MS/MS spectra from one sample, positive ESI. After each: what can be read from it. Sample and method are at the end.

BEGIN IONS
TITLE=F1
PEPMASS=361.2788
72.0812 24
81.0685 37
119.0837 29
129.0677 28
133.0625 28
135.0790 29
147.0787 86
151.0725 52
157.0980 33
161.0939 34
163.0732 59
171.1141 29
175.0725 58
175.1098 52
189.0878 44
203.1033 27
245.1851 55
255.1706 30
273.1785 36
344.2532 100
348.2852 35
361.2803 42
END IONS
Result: Precursor loses NH3 to 344.2532. Small ions: 72.0812 C4H10N+. Formula candidates: C17H37N4O4+ 0.11. Retention 5.0 min.

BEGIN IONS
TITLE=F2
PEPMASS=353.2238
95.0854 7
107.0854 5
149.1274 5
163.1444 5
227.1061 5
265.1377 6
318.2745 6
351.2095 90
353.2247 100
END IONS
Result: Small ions: 149.1274 C6H17N2O2+, 107.0854 C8H11+, 95.0854 C7H11+. Formula candidates: C19H33N2O2S+ 0.29. Retention 5.1 min.

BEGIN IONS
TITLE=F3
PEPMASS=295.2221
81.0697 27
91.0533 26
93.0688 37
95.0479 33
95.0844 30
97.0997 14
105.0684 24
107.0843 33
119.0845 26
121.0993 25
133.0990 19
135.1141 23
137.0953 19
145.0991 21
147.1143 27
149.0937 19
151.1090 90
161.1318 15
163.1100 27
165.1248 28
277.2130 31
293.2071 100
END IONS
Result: Precursor loses H2O to 277.2130. Small ions: 81.0697 C6H9+. Retention 5.1 min.

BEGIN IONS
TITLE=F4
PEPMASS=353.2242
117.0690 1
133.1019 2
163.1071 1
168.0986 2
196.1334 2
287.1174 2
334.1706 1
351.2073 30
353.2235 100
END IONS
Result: Small ions: 133.1019 C10H13+. Formula candidates: C22H29N2O2+ 0.12. Retention 5.1 min.

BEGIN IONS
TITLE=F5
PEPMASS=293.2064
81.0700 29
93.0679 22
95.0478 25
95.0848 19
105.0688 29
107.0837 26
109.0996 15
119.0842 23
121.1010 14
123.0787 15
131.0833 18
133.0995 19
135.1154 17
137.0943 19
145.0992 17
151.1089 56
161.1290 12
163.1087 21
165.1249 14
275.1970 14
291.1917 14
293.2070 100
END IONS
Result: Precursor loses H2O to 275.1970. Small ions: 121.1010 C9H13+, 81.0700 C6H9+. Formula candidates: C13H29N2O5+ 0.18. Retention 5.2 min.

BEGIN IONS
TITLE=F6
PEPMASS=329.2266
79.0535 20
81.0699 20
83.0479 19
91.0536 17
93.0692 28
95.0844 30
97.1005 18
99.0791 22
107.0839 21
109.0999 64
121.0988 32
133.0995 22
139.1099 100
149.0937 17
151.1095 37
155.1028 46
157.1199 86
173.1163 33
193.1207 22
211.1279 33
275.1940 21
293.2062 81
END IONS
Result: Precursor loses 2 H2O to 293.2062, 3 H2O to 275.1940. Small ions: 97.1005 C7H13+, 81.0699 C6H9+. Retention 5.2 min.

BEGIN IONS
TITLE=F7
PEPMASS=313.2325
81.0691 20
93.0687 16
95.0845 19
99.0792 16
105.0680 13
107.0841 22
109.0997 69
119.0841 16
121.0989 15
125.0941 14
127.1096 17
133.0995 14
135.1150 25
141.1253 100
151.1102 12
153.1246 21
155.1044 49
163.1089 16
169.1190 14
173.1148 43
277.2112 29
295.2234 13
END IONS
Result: Precursor loses H2O to 295.2234, 2 H2O to 277.2112. Retention 5.2 min.

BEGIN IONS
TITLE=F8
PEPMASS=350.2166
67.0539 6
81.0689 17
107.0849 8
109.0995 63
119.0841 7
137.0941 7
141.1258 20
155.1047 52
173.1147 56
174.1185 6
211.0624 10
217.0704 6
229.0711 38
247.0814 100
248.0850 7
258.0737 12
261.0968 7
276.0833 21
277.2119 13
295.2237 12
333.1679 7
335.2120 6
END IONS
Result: Small ions: 67.0539 C5H7+. Retention 5.2 min.

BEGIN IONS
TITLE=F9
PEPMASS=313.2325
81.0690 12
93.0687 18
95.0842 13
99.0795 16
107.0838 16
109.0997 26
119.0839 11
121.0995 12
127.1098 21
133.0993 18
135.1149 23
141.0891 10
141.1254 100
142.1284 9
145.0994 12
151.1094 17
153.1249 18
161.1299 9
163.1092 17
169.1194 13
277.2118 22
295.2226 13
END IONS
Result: Precursor loses H2O to 295.2226, 2 H2O to 277.2118. Retention 5.2 min.

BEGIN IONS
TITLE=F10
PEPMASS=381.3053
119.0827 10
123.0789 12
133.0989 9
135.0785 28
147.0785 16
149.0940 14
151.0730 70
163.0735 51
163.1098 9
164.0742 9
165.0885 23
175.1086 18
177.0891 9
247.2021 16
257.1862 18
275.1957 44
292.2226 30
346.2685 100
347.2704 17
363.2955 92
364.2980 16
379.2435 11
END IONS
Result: Precursor loses H2O to 363.2955, H2O + NH3 to 346.2685. Retention 5.2 min.

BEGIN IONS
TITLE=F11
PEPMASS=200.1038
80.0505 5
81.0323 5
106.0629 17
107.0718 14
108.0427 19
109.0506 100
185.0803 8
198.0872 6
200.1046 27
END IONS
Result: Formula candidates: C6H19NO4P+ 0.17. Retention 5.3 min.

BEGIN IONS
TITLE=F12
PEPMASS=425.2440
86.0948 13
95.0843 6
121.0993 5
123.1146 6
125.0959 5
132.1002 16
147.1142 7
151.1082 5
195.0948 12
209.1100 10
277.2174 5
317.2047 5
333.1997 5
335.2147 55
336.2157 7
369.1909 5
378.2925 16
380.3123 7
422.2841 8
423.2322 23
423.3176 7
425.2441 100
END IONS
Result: No confident match or formula. Retention 5.4 min.

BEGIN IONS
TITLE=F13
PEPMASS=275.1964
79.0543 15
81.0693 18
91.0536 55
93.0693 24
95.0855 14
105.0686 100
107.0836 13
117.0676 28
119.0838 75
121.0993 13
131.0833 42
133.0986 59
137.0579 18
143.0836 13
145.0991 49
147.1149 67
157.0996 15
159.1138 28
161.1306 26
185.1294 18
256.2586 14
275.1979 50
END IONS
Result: Small ions: 95.0855 C7H11+, 93.0693 C7H9+, 79.0543 C6H7+. Retention 5.4 min.

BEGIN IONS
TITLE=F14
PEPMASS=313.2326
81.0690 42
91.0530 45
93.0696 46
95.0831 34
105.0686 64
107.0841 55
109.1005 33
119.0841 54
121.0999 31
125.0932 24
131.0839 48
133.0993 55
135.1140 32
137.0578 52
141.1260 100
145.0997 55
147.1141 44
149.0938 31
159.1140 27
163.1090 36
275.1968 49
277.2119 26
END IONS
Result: Precursor loses 2 H2O to 277.2119. Small ions: 93.0696 C7H9+. Retention 5.4 min.

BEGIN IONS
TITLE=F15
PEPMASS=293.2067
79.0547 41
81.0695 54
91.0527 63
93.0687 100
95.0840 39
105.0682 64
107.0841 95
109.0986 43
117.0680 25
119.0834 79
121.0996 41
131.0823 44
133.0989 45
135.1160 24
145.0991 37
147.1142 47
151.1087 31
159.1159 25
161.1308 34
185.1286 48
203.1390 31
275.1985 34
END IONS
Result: Small ions: 81.0695 C6H9+, 79.0547 C6H7+. Retention 5.4 min.

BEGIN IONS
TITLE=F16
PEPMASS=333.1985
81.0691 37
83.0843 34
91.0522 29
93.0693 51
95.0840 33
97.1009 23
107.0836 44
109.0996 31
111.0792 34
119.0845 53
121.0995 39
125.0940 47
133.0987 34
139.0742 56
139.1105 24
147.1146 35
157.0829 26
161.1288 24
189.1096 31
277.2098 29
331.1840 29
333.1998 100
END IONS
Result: Small ions: 97.1009 C7H13+, 83.0843 C6H11+. Retention 5.5 min.

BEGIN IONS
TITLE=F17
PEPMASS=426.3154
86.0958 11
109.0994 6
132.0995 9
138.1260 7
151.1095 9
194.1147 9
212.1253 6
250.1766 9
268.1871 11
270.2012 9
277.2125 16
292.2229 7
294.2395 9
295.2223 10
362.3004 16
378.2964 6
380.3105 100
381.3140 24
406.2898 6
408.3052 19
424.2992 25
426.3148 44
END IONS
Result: Precursor loses H2O to 408.3052, CH2O2 to 380.3105, CH2O2 + H2O to 362.3004. Small ions: 86.0958 C5H12N+. Retention 5.5 min.

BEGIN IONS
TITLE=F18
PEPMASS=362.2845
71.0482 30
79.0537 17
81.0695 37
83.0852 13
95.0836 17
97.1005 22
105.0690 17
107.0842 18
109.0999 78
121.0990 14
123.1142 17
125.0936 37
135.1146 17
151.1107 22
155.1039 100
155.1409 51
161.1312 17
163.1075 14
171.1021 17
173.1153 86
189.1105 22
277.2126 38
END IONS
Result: Small ions: 97.1005 C7H13+, 83.0852 C6H11+, 81.0695 C6H9+. Retention 5.5 min.

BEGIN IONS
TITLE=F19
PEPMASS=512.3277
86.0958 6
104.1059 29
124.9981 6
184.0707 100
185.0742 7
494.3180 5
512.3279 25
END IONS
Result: Small ions: 104.1059 C5H14NO+, 86.0958 C5H12N+. Retention 5.5 min.

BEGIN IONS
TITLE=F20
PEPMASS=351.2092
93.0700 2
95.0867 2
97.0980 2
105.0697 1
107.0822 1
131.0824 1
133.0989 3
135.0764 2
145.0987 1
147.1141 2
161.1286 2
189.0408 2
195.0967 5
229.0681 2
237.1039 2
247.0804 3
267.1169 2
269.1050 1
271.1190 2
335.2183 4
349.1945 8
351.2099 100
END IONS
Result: Small ions: 105.0697 C8H9+, 95.0867 C7H11+, 93.0700 C7H9+. Retention 5.6 min.

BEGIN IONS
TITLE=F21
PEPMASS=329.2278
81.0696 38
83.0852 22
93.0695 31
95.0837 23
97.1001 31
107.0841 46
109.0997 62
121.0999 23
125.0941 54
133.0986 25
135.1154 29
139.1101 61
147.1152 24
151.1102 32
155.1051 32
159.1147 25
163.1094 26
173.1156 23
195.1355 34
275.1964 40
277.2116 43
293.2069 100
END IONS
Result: Precursor loses 2 H2O to 293.2069, 3 H2O to 275.1964. Small ions: 97.1001 C7H13+, 93.0695 C7H9+, 83.0852 C6H11+, 81.0696 C6H9+. Retention 5.6 min.

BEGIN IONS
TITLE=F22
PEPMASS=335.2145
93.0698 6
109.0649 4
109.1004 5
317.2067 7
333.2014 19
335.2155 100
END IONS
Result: Small ions: 93.0698 C7H9+. Formula candidates: C19H31N2OS+ 0.43. Retention 5.6 min.

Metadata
Source given for the study: food metagenome
Instrument: maXis
Preparation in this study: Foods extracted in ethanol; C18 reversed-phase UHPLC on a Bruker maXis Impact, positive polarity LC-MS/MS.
Dose: 1x dilution
Material: food
Extract: ethanol
Method: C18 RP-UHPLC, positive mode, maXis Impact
Title: FOOD Project - Plate 1
